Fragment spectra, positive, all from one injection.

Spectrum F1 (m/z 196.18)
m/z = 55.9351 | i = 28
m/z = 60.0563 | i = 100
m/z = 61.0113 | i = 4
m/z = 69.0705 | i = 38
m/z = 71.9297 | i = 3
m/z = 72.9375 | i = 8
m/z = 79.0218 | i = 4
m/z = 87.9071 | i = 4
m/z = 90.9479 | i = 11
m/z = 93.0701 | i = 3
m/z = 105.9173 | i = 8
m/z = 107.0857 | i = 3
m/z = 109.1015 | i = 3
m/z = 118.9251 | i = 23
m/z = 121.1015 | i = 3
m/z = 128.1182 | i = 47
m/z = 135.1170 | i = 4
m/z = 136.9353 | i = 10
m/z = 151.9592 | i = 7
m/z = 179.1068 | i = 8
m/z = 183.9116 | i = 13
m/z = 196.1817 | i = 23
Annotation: Fragments with one fitting formula: 128.1182 C6H14N3+, 69.0705 C5H9+. Retention 2.7 min.

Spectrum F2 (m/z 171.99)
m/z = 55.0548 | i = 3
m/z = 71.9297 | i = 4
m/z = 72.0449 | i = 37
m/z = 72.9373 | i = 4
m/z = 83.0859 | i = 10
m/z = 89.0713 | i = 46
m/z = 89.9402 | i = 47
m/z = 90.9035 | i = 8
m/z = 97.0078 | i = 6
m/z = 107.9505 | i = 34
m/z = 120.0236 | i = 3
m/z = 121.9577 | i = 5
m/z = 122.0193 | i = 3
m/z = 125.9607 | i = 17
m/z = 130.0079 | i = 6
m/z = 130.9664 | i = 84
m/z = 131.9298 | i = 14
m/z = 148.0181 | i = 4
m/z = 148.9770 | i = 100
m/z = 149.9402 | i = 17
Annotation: Likely inorganic or metal-containing ion. (p = 0.80). Retention 2.8 min.

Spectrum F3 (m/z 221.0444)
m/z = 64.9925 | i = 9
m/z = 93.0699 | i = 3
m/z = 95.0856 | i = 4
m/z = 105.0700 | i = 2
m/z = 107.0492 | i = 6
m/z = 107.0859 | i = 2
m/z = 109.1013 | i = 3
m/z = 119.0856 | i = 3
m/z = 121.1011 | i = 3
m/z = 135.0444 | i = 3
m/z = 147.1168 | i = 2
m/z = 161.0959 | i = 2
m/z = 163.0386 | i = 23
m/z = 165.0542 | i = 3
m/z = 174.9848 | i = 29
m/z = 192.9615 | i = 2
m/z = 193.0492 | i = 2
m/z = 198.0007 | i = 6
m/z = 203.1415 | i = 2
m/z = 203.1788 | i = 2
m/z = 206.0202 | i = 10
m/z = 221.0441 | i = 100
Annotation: Fragments with one fitting formula: 107.0492 C7H7O+. Retention 2.9 min.

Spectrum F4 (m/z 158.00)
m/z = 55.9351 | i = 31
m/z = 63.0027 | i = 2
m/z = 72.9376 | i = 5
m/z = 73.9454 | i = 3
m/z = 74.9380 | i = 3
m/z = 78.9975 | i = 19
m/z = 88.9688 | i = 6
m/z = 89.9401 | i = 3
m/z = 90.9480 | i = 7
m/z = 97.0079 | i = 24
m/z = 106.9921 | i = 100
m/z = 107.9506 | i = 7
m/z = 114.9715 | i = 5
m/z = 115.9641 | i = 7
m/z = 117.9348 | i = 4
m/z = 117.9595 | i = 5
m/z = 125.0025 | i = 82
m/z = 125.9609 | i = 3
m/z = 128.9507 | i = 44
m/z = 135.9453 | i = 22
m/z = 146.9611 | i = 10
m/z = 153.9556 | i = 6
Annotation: Likely inorganic or metal-containing ion. (p = 0.80). Retention 2.9 min.

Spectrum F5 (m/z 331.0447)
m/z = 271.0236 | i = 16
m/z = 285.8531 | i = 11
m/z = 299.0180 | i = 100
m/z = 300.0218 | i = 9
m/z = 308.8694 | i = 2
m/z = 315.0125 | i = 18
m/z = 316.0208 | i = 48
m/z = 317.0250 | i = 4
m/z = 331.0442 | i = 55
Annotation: Unknown. Retention 2.9 min.

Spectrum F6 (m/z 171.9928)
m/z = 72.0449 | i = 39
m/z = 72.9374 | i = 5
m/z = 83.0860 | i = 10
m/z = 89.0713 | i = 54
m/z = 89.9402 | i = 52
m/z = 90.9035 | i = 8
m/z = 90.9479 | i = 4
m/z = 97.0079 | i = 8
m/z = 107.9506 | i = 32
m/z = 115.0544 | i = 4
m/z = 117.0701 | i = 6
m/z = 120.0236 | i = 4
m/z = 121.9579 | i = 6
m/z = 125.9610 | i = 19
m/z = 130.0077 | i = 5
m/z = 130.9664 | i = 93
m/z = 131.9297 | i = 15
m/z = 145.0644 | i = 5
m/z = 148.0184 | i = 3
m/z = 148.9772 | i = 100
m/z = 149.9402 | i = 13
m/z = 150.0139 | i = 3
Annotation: Likely inorganic or metal-containing ion. (p = 0.80). Retention 2.9 min.

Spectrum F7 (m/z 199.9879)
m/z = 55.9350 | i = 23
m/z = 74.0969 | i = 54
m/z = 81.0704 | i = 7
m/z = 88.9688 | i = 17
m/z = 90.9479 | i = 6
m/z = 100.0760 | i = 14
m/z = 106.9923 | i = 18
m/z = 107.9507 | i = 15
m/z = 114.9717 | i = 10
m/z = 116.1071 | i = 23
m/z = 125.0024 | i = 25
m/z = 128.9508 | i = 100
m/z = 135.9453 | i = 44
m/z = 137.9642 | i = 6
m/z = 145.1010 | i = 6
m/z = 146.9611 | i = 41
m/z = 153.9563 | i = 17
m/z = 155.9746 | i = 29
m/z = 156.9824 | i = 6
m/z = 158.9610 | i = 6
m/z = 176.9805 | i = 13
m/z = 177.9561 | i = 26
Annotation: Reads as iron adduct ion (FeC5H8N2O3+). (p = 0.96). Retention 2.9 min.

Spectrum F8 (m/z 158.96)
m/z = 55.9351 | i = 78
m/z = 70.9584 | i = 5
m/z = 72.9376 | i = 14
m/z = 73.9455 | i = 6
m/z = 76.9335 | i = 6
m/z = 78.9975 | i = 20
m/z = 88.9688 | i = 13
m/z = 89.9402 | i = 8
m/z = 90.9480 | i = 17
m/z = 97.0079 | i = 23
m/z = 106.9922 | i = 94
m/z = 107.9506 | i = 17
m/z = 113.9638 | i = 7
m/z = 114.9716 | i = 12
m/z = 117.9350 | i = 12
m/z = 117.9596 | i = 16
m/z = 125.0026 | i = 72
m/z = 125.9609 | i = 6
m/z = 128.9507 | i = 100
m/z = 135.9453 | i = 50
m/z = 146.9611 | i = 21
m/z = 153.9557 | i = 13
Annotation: Likely inorganic or metal-containing ion. (p = 0.80). Retention 3.0 min.

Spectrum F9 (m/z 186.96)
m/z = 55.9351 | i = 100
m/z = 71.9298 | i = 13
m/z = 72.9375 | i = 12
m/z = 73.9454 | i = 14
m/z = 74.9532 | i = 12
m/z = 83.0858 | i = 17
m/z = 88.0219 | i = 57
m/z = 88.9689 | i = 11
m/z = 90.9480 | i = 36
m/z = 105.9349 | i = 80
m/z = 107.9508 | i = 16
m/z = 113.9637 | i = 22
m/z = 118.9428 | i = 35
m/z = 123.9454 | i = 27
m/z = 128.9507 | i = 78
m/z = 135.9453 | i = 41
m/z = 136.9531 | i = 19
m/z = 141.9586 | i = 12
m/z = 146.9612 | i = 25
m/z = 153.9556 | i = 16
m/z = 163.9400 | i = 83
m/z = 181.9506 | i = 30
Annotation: Likely inorganic or metal-containing ion. (p = 0.80). Retention 3.0 min.

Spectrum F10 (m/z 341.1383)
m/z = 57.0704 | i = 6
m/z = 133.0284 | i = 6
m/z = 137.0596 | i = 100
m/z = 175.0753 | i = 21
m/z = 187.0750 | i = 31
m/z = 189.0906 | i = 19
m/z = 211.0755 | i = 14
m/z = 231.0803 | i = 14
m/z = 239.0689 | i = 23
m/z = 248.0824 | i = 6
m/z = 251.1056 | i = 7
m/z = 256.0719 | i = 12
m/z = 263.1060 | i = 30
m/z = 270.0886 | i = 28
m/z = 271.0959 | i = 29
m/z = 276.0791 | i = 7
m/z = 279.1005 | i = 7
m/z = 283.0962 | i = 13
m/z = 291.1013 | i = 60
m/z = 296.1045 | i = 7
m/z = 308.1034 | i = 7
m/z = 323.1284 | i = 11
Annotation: Fragments with one fitting formula: 57.0704 C4H9+. Retention 3.0 min.

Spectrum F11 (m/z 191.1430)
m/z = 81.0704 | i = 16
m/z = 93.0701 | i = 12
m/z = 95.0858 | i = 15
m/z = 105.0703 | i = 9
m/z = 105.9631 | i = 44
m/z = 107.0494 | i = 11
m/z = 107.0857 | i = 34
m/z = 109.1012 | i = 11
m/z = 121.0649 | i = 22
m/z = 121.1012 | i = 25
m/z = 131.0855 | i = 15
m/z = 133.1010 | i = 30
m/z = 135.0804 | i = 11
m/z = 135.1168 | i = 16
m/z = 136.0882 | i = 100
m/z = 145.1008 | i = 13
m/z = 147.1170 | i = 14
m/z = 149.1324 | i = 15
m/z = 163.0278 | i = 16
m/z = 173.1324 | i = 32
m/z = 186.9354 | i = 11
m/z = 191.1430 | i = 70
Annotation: Fragments with one fitting formula: 173.1324 C13H17+, 149.1324 C11H17+, 147.1170 C11H15+, 135.1168 C10H15+, 135.0804 C9H11O+, 133.1010 C10H13+, 131.0855 C10H11+, 121.1012 C9H13+, 121.0649 C8H9O+, 109.1012 C8H13+, 107.0857 C8H11+, 107.0494 C7H7O+, 105.0703 C8H9+, 95.0858 C7H11+, 93.0701 C7H9+, 81.0704 C6H9+. Retention 3.0 min.

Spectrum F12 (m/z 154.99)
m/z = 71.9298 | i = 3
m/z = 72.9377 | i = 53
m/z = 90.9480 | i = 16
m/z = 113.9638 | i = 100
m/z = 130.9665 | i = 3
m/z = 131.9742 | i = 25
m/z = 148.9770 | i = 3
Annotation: Likely inorganic or metal-containing ion. (p = 0.80). Retention 3.0 min.

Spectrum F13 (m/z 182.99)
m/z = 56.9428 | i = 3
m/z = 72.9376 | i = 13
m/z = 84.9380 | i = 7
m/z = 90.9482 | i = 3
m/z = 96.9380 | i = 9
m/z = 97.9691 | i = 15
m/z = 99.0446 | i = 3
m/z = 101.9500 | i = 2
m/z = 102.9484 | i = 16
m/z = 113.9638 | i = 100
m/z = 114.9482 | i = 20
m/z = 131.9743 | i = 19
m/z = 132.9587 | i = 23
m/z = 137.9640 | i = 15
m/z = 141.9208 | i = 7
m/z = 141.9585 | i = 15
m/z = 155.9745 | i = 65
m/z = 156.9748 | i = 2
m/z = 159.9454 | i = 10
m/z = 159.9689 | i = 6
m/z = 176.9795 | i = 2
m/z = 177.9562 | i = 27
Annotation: Likely inorganic or metal-containing ion. (p = 0.80). Retention 3.1 min.

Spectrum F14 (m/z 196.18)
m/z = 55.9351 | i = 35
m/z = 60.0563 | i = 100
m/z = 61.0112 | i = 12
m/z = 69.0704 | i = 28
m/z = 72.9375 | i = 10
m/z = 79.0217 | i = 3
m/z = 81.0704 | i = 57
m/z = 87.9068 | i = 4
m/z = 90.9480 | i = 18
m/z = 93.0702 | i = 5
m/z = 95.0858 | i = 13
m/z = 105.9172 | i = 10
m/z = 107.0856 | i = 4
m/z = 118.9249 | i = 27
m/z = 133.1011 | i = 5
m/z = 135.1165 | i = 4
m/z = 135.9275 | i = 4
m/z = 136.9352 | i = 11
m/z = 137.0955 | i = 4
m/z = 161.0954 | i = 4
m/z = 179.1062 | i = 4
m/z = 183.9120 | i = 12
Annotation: Fragments with one fitting formula: 95.0858 C7H11+, 81.0704 C6H9+, 69.0704 C5H9+. Retention 3.1 min.

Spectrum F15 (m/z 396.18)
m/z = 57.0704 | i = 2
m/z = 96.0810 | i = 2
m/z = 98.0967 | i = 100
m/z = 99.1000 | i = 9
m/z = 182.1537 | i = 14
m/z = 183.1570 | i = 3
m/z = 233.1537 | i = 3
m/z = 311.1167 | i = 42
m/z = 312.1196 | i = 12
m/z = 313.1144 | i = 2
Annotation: Fragments with one fitting formula: 98.0967 C6H12N+. Retention 3.2 min.

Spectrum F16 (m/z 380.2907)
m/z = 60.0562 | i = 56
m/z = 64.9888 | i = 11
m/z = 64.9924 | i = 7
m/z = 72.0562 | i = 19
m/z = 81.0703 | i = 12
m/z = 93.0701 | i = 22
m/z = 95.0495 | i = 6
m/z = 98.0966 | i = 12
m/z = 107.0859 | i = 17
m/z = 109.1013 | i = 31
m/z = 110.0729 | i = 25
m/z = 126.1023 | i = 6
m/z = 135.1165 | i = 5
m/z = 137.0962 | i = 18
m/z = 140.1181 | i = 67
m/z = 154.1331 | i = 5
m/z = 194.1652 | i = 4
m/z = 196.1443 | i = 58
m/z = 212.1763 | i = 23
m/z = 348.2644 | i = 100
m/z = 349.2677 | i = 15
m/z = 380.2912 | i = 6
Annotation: Fragments with one fitting formula: 140.1181 C7H14N3+, 137.0962 C9H13O+, 109.1013 C8H13+, 107.0859 C8H11+, 98.0966 C6H12N+, 95.0495 C6H7O+, 93.0701 C7H9+, 81.0703 C6H9+, 72.0562 C2H6N3+. Retention 3.2 min.

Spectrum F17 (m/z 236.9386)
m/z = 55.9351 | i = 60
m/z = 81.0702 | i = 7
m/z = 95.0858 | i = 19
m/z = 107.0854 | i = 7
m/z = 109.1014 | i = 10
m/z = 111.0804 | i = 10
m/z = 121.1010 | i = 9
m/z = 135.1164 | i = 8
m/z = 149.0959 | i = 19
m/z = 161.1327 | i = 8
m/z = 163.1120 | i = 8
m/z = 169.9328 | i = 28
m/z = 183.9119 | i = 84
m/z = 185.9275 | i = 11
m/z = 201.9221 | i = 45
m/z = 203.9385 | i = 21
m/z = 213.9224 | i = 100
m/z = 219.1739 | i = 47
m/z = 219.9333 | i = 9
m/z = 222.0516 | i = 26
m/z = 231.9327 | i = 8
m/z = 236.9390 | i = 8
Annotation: Likely inorganic or metal-containing ion. (p = 0.80). Retention 3.3 min.

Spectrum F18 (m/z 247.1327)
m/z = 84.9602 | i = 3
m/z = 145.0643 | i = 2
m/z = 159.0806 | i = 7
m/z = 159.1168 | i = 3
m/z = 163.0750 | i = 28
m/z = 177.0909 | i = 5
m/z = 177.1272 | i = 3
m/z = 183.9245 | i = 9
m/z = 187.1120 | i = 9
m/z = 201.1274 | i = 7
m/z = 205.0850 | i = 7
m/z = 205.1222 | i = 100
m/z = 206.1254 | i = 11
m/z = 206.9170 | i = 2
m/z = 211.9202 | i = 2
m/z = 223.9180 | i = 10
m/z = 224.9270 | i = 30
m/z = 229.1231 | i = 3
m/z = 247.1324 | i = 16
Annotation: No annotation. Retention 3.3 min.

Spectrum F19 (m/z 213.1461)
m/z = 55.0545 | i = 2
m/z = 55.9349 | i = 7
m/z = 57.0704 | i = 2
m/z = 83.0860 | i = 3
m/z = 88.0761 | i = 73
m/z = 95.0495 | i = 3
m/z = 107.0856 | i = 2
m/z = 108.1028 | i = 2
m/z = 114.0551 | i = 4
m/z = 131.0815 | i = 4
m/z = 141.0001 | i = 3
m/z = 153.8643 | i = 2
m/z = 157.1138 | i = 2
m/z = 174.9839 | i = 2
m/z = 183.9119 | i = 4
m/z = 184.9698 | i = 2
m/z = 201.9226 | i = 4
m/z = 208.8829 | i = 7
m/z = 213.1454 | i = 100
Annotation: Not annotated. Retention 3.4 min.

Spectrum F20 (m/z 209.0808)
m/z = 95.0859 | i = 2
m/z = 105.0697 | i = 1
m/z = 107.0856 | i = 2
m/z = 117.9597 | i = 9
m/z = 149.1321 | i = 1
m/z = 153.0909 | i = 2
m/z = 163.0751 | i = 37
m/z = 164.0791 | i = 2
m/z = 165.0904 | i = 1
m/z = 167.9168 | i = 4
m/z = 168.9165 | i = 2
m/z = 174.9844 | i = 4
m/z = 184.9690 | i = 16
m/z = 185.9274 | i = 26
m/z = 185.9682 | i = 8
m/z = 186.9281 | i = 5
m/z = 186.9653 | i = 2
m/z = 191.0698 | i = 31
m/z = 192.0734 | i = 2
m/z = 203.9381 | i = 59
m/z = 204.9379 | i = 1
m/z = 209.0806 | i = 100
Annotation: No annotation. Retention 3.4 min.

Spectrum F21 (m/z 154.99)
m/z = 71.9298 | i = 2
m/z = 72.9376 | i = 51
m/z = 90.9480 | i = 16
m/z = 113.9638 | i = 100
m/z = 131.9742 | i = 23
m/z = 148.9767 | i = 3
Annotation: Likely inorganic or metal-containing ion. (p = 0.80). Retention 3.4 min.

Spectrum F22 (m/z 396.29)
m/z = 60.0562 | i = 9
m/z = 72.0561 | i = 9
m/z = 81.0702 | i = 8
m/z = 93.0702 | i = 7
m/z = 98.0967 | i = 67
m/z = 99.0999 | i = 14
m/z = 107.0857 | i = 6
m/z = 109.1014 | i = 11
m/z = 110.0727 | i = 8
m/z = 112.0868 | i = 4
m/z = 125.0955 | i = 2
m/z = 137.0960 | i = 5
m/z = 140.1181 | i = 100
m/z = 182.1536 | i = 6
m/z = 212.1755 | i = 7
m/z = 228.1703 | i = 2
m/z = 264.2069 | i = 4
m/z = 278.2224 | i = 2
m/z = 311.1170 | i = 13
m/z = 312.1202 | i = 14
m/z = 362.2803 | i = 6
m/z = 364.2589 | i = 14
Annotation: Fragments with one fitting formula: 140.1181 C7H14N3+, 109.1014 C8H13+, 107.0857 C8H11+, 98.0967 C6H12N+, 93.0702 C7H9+, 81.0702 C6H9+, 72.0561 C2H6N3+. Retention 3.4 min.

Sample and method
Organism or sample type: Euphorbiaceae
MS platform: Q-Exactive Plus
Preparation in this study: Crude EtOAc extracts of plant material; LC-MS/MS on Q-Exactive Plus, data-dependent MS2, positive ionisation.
Setting: New Caledonia
Extract: ethyl acetate
Method: Q-Exactive Plus, ddMS2, positive mode
Material: plant crude extract
Study: New Caledonian Euphorbiaceae part2
